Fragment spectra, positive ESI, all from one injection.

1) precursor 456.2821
456.2806 999 C20H42NO10+ precursor
86.0603 619 C4H8NO+
89.0599 253 C4H9O2+
87.0443 212 C4H7O2+
112.0758 134 C6H10NO+
133.0862 86 C6H13O3+
438.2263 73
68.0499 57 C4H6N+
230.0795 56
154.1228 49 C9H16NO+
353.2370 48
177.1153 47
274.7194 46
94.0221 46
52.9286 46
171.8749 46
70.0656 44 C4H8N+
Result: Ion formula probably C20H42NO10+. Another ion of the same compound would help confirm this. Retention time: 147 s.

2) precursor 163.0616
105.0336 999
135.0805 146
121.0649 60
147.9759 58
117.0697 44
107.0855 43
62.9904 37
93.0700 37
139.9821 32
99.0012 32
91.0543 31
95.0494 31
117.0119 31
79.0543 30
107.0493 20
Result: Ion C7H7N4O+, likely [M+H]+ of C7H6N4O; structure open. Retention time: 34 s.

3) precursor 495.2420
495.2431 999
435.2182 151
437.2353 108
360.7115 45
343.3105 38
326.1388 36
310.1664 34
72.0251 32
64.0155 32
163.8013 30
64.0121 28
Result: Ion formula probably C29H36ClN2O3+. This scan alone may not settle the call. Retention time: 155 s.

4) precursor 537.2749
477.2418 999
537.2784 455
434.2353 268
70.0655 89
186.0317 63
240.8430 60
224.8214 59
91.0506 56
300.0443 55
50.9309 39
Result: Candidate ion formulas, none certain: C34H37N2O4+ (71% of fragment height). If right, neutral C34H36N2O4, [M+H]+. Assuming C34H37N2O4+: fragment formulas: 477.2418 C33H33O3+, 91.0506 C2H7N2O2+, 70.0655 C4H8N+. Retention time: 140 s.

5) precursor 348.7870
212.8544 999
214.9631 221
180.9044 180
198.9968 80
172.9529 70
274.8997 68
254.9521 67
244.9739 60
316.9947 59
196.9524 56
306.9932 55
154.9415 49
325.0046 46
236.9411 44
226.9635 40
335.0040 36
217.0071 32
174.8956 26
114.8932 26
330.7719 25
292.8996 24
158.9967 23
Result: Likely inorganic or metal-containing ion. Retention time: 19 s.

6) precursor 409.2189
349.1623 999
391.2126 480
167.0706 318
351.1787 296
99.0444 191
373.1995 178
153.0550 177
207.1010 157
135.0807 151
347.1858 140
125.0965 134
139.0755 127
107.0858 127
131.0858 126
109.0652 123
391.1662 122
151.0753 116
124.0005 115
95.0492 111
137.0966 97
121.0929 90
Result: Low-mass fragments fit 167.0706 C9H11O3+, 153.0550 C8H9O3+, 137.0966 C9H13O+, 135.0807 C9H11O+, 131.0858 C10H11+, 125.0965 C8H13O+, 109.0652 C7H9O+, 107.0858 C8H11+, 99.0444 C5H7O2+, 95.0492 C6H7O+. Retention time: 163 s.

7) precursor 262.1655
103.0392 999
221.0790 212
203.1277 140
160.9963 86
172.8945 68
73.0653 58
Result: Low-mass fragments fit 103.0392 C4H7O3+, 73.0653 C4H9O+. Candidate ion formulas, none certain: C12H24NO5+ (61% of fragment height). Retention time: 113 s.

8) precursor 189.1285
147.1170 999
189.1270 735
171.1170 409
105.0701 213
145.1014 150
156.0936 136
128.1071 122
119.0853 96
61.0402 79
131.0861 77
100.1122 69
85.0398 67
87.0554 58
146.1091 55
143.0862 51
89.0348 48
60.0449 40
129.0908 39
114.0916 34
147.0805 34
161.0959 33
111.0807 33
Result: Neutral losses: H2O to 171.1170, C2H2O to 147.1170. Low-mass fragments fit 171.1170 C13H15+, 147.1170 C11H15+, 145.1014 C11H13+, 143.0862 C11H11+, 131.0861 C10H11+, 119.0853 C9H11+, 105.0701 C8H9+. Retention time: 57 s.

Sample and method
Source: Homo sapiens
Instrument: Q Exactive
Study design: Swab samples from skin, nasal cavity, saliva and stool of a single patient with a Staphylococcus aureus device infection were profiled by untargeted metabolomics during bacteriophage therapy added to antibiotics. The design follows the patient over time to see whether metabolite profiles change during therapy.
Sample metadata: material: saliva swab; time: day 22; clinical group: Staphylococcus aureus device infection; extract: methanol-water (4:1); treatment: bacteriophage therapy with antibiotics; method: C18 reverse phase, positive ESI, Q Exactive
Data set: Bacteriophage
Keywords: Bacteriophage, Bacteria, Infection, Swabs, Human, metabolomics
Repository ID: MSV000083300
